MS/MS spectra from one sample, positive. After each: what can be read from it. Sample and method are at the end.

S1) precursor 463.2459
(67.054,74) [C5H7+]
(69.070,81) [C5H9+]
(81.070,102) [C6H9+]
(85.064,55) [C5H9O+]
(89.059,1000)
(93.070,109) [C7H9+]
(95.085,97) [C7H11+]
(99.044,54) [C5H7O2+]
(107.085,78) [C8H11+]
(109.064,60) [C7H9O+]
(109.101,177) [C8H13+]
(119.085,76) [C9H11+]
(121.101,95) [C9H13+]
(123.080,59) [C8H11O+]
(125.096,115) [C8H13O+]
(133.101,80) [C10H13+]
(135.081,64) [C9H11O+]
(135.117,102) [C10H15+]
(137.096,66) [C9H13O+]
(139.111,55) [C9H15O+]
(145.101,54) [C11H13+]
(145.122,682) [C8H17O2+]
(149.096,62) [C10H13O+]
(149.132,74) [C11H17+]
(159.117,56) [C12H15+]
(161.096,59) [C11H13O+]
(163.112,62) [C11H15O+]
(291.194,58) [C18H27O3+]
(315.190,785)
(316.193,57)
(319.131,84) [C16H24KO4+]
(395.133,74)
(427.284,63)
(445.260,60)
(445.295,95)
(445.332,62)
Which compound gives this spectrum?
Likely formula C24H40O6 ([M+K]+, ion C24H40KO6+). A better scan would help confirm this. tR 602 s.

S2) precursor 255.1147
(55.054,26) [C4H7+]
(57.070,29) [C4H9+]
(67.054,26) [C5H7+]
(69.070,92) [C5H9+]
(79.054,34) [C6H7+]
(81.070,36) [C6H9+]
(83.085,27) [C6H11+]
(93.070,39) [C7H9+]
(95.085,30) [C7H11+]
(105.070,27) [C8H9+]
(107.085,38) [C8H11+]
(109.101,24) [C8H13+]
(117.070,20)
(118.989,91) [C4H4ClO2+]
(119.085,33) [C9H11+]
(121.101,183) [C9H13+]
(135.117,33) [C10H15+]
(143.026,47) [C7H8ClO+]
(145.101,48) [C11H13+]
(153.047,25) [C9H10Cl+]
(157.041,41) [C8H10ClO+ (C6H10O lost)]
(159.117,170) [C12H15+ (C2H5ClO2 lost)]
(160.124,127) [C12H16+•]
(161.096,29) [C11H13O+ (C3H7ClO lost)]
(163.111,21) [C11H15O+ (C3H5ClO lost)]
(167.062,209) [C10H12Cl+ (C4H8O2 lost)]
(177.127,33) [C12H17O+ (C2H3ClO lost)]
(185.036,160) [C9H10ClO2+ (C5H10 lost)]
(195.093,511) [C12H16Cl+ (C2H4O2 lost)]
(199.052,26) [C10H12ClO2+ (C4H8 lost)]
(201.127,28) [C14H17O+ (H3ClO lost)]
(213.240,24)
(219.138,52) [C14H19O2+ (HCl lost)]
(237.104,23) [C14H18ClO+ (H2O lost)]
(240.114,27)
(255.114,1000) [C14H20ClO2+ precursor]
Which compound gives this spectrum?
Best ion formula, uncertain: C14H20ClO2+. tR 604 s.

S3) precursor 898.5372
(121.101,38)
(135.117,22)
(139.112,28)
(163.112,35)
(181.122,24)
(227.128,68) [C12H19O4+]
(239.237,21)
(245.138,233) [C12H21O5+]
(301.164,446) [C15H25O6+]
(313.273,1000) [C19H37O3+]
(539.393,760) [C31H55O7+]
Annotation?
Likely formula C43H76O18 ([M+NH4]+, ion C43H80NO18+). tR 610 s.

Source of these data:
Instrument: Orbitrap Fusion Lumos
Study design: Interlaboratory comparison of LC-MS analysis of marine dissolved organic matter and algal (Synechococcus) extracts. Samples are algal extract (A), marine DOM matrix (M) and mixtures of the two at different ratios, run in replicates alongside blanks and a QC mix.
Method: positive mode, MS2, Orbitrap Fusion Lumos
Material: algal extract
Study: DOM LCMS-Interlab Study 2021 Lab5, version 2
